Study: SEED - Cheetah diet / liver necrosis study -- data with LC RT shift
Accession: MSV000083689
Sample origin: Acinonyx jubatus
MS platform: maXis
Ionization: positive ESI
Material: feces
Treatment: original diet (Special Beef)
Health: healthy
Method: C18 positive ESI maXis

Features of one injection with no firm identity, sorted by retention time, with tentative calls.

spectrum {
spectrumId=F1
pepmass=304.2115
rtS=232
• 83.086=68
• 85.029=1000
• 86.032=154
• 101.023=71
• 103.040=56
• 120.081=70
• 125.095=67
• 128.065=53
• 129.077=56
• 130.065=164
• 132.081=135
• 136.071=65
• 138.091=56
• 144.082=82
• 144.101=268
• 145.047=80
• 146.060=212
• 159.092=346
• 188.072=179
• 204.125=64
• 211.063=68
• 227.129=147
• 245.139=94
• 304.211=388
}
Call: Tentatively the lipid CAR 8:0;O (C15H29NO5, [M+H]+). (p = 0.70).
Assigned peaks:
  m/z 83.086 C6H11+
  m/z 85.029 C4H5O2+
  m/z 101.023 C4H5O3+
  m/z 120.081 C8H10N+
  m/z 125.095 C8H13O+
  m/z 130.065 C9H8N+
  m/z 132.081 C9H10N+
  m/z 138.091 C8H12NO+
  m/z 144.082 C10H10N+
  m/z 146.060 C9H8NO+
  m/z 227.129 C12H19O4+
  m/z 245.139 C12H21O5+
  m/z 304.211 precursor

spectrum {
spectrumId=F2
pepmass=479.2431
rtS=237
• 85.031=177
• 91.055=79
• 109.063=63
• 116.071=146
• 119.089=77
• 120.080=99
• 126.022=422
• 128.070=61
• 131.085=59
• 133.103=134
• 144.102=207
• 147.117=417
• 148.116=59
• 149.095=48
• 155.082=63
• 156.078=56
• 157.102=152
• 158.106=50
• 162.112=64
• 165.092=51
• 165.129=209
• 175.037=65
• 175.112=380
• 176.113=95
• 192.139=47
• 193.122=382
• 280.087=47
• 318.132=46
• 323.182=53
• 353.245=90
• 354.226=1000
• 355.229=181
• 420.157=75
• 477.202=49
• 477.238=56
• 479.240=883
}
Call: Small ions: 165.092 C10H13O2+, 157.102 C12H13+, 156.078 C6H10N3O2+, 147.117 C11H15+, 144.102 C7H14NO2+, 116.071 C5H10NO2+, 91.055 C7H7+. No formula scored well. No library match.

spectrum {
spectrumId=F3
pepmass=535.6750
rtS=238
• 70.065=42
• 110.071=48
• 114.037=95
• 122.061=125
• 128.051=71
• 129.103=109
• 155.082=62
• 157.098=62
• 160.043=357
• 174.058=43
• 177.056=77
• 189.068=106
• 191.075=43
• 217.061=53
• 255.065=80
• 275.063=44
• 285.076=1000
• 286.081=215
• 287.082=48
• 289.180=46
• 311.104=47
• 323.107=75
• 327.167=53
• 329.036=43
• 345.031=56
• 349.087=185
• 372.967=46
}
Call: Small ions: 155.082 C7H11N2O2+, 129.103 C6H13N2O+. No formula scored well. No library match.

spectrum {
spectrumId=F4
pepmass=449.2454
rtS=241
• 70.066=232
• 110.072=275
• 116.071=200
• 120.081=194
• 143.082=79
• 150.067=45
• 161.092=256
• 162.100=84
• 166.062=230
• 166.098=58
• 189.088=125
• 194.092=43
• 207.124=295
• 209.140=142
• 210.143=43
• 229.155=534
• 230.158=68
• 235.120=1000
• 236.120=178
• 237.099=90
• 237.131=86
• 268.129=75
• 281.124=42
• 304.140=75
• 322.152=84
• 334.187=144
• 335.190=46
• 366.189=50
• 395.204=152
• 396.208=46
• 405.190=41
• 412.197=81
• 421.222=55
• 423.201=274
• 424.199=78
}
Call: Likely magnesium adduct ion: MgC17H37N4O8+. (p = 0.81)

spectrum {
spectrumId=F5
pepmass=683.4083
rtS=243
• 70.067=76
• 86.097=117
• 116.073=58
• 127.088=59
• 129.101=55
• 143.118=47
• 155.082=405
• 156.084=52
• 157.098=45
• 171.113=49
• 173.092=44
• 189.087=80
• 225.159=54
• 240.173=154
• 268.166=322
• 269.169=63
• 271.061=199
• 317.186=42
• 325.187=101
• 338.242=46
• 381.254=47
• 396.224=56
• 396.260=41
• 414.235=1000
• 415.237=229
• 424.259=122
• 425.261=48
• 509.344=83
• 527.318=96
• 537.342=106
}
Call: Likely formula C31H54N8O9 ([M+H]+, ion C31H55N8O9+). (p = 0.84).
Assigned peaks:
  m/z 86.097 C5H12N+
  m/z 143.118 C7H15N2O+
  m/z 155.082 C7H11N2O2+
  m/z 157.098 C7H13N2O2+
  m/z 171.113 C8H15N2O2+
  m/z 173.092 C7H13N2O3+
  m/z 189.087 C7H13N2O4+
  m/z 268.166 C13H22N3O3+
  m/z 271.061 C15H11O5+
  m/z 381.254 C24H33N2O2+
  m/z 396.260 C18H38NO8+
  m/z 414.235 C18H32N5O6+
  m/z 424.259 C22H36N2O6+•
  m/z 509.344 C24H49N2O9+

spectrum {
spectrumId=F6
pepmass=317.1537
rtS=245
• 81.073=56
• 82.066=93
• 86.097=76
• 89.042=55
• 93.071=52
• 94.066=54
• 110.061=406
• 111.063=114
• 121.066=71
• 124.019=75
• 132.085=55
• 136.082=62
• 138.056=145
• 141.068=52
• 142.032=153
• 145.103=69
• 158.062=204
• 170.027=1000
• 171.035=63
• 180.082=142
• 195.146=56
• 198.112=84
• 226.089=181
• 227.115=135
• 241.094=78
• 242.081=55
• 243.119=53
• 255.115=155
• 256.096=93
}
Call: Small ions: 94.066 C6H8N+, 86.097 C5H12N+, 82.066 C5H8N+. No formula scored well. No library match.

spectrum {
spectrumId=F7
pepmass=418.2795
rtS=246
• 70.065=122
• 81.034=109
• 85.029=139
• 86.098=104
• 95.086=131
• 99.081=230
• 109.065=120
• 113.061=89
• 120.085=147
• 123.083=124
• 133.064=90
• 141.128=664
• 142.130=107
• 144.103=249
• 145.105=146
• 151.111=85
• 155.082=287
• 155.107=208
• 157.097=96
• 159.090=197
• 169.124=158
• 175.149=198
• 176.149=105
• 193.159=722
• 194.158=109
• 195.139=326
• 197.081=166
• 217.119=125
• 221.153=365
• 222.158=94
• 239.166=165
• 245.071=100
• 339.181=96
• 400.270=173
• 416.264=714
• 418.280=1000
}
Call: Likely formula C21H39NO7 ([M+H]+, ion C21H40NO7+). (p = 0.76).
Assigned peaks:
  m/z 70.065 C4H8N+
  m/z 81.034 C5H5O+
  m/z 85.029 C4H5O2+
  m/z 95.086 C7H11+
  m/z 99.081 C6H11O+
  m/z 109.065 C7H9O+
  m/z 113.061 C6H9O2+
  m/z 141.128 C9H17O+
  m/z 144.103 C7H14NO2+
  m/z 155.107 C9H15O2+
  m/z 175.149 C13H19+
  m/z 193.159 C13H21O+
  m/z 195.139 C12H19O2+
  m/z 197.081 C10H13O4+
  m/z 221.153 C14H21O2+
  m/z 400.270 C21H38NO6+
  m/z 418.280 precursor

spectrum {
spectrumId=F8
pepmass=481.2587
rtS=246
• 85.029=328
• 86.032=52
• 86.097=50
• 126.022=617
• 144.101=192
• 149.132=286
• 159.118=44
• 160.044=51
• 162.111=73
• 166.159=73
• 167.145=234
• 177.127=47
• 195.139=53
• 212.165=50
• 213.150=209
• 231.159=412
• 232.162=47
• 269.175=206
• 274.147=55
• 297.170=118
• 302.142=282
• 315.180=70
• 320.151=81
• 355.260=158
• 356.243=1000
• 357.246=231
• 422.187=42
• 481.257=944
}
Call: Likely formula C21H40N2O8S ([M+H]+, ion C21H41N2O8S+). (p = 0.95).
Assigned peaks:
  m/z 85.029 C4H5O2+
  m/z 86.097 C5H12N+
  m/z 126.022 C2H8NO3S+
  m/z 144.101 C7H14NO2+
  m/z 159.118 C12H15+
  m/z 166.159 C11H20N+
  m/z 177.127 C12H17O+
  m/z 195.139 C12H19O2+
  m/z 212.165 C12H22NO2+
  m/z 213.150 C12H21O3+
  m/z 231.159 C12H23O4+
  m/z 269.175 C15H25O4+
  m/z 274.147 C13H24NO3S+
  m/z 297.170 C16H25O5+
  m/z 302.142 C14H24NO4S+
  m/z 315.180 C16H27O6+
  m/z 355.260 C19H35N2O4+
  m/z 481.257 precursor
Structure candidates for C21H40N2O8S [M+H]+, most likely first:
  C[N+](C)(C)CC(CC(=O)[O-])OC(=O)CCCCCCCCCCC(=O)NCCS(=O)(=O)O (in silico) (0.22)
  none of these (0.78)

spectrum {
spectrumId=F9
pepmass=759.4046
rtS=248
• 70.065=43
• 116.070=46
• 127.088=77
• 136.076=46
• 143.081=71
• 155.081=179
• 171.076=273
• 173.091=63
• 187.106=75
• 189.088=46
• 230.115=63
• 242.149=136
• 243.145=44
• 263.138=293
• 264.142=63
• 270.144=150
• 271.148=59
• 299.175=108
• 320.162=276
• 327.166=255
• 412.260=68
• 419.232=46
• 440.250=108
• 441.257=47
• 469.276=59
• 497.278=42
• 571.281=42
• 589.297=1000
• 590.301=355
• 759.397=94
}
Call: Likely formula C36H54N8O10 ([M+H]+, ion C36H55N8O10+). (p = 0.79).
Assigned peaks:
  m/z 70.065 C4H8N+
  m/z 127.088 C6H11N2O+
  m/z 136.076 C8H10NO+
  m/z 143.081 C6H11N2O2+
  m/z 155.081 C7H11N2O2+
  m/z 171.076 C7H11N2O3+
  m/z 230.115 C10H12N7+
  m/z 242.149 C9H18N6O2+•
  m/z 243.145 C10H19N4O3+
  m/z 263.138 C12H17N5O2+•
  m/z 299.175 C16H21N5O+•
  m/z 320.162 C17H18N7+
  m/z 412.260 C24H34N3O3+
  m/z 419.232 C22H27N8O+
  m/z 497.278 C27H37N4O5+
  m/z 589.297 C23H41N8O10+
  m/z 759.397 precursor

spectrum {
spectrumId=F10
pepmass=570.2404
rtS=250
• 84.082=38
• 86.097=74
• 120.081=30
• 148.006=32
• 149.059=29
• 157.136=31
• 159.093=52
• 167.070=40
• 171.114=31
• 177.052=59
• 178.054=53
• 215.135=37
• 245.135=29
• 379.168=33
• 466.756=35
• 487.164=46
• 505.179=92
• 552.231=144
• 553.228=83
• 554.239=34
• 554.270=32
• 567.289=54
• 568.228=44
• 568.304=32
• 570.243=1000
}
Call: Precursor loses H2O to 552.231. Small ions: 120.081 C8H10N+. No formula scored well. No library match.

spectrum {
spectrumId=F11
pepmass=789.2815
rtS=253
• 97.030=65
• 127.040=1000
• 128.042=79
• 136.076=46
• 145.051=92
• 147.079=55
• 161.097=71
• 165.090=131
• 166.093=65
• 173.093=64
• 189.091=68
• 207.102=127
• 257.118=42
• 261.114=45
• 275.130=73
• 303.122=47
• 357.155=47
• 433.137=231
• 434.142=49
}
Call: Small ions: 145.051 C7H5N4+, 127.040 C6H7O3+. No formula scored well. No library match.

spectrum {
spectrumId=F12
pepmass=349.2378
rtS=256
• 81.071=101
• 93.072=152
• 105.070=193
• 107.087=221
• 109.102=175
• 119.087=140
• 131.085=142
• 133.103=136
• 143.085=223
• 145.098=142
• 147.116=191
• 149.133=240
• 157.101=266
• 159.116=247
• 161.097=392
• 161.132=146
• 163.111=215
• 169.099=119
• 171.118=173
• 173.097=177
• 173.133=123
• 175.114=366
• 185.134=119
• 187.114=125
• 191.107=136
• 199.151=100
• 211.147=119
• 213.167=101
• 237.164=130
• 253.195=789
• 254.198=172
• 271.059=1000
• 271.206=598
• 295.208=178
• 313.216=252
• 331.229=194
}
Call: Likely formula C21H32O4 ([M+H]+, ion C21H33O4+). (p = 0.78).
Assigned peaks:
  m/z 81.071 C6H9+
  m/z 105.070 C8H9+
  m/z 109.102 C8H13+
  m/z 131.085 C10H11+
  m/z 143.085 C11H11+
  m/z 147.116 C11H15+
  m/z 149.133 C11H17+
  m/z 157.101 C12H13+
  m/z 161.097 C11H13O+
  m/z 161.132 C12H17+
  m/z 163.111 C11H15O+
  m/z 173.097 C12H13O+
  m/z 173.133 C13H17+
  m/z 191.107 C12H15O2+
  m/z 237.164 C18H21+
  m/z 253.195 C19H25+
  m/z 271.206 C19H27O+
Structure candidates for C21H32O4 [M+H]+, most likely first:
  CC(=O)C1(O)CCC2C3CCC4CC(O)CCC4(C)C3C(=O)CC21C (0.44)
  Alfadolone, CC12CC(=O)C3C(CCC4CC(O)CCC43C)C1CCC2C(=O)CO (0.30)
  CC(=O)C1(O)CCC2C3CC(=O)C4CC(O)CCC4(C)C3CCC21C (0.06)
  none of these (0.20)

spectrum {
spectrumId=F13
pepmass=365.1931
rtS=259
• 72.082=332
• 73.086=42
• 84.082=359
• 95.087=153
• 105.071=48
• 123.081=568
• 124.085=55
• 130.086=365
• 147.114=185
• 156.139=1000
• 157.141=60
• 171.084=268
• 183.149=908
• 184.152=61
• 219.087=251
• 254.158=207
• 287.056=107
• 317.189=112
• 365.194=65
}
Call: Likely formula C16H32N2O3S2 ([M+H]+, ion C16H33N2O3S2+). A better scan would help confirm this. (p = 0.72).
Assigned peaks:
  m/z 123.081 C8H11O+
  m/z 130.086 C6H12NO2+
  m/z 156.139 C9H18NO+
  m/z 171.084 C9H15OS+
  m/z 183.149 C10H19N2O+
  m/z 219.087 C10H19OS2+
  m/z 254.158 C14H24NOS+
  m/z 365.194 precursor
Structure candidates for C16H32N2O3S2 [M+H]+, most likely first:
  CSCCC(CCCCC(=O)NCCCCC(N)C(=O)O)SC (in silico) (0.13)
  none of these (0.87)

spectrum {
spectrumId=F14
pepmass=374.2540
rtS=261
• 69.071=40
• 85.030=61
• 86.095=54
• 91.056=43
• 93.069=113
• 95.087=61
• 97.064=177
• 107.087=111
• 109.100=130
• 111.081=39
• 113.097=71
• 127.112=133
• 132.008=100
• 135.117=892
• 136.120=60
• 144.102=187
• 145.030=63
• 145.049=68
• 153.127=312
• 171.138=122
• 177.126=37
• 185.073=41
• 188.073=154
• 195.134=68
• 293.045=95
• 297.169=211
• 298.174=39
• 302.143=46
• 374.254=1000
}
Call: Likely formula C19H35NO6 ([M+H]+, ion C19H36NO6+). (p = 0.78).
Assigned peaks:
  m/z 97.064 C6H9O+
  m/z 107.087 C8H11+
  m/z 111.081 C7H11O+
  m/z 127.112 C8H15O+
  m/z 135.117 C10H15+
  m/z 144.102 C7H14NO2+
  m/z 145.049 C6H9O4+
  m/z 153.127 C10H17O+
  m/z 171.138 C10H19O2+
  m/z 374.254 precursor
Structure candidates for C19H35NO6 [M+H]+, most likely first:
  CCCCCC(O)C1CCC(CC(=O)OC(CC(=O)[O-])C[N+](C)(C)C)O1 (in silico) (0.12)
  none of these (0.88)

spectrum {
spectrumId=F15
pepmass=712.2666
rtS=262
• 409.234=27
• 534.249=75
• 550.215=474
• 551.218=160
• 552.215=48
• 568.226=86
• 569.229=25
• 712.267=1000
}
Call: Precursor loses C6H10O5 to 550.215. Candidate ion formulas, none certain: C37H43N3NaO8S+ (score 0.10, explains 97%). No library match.
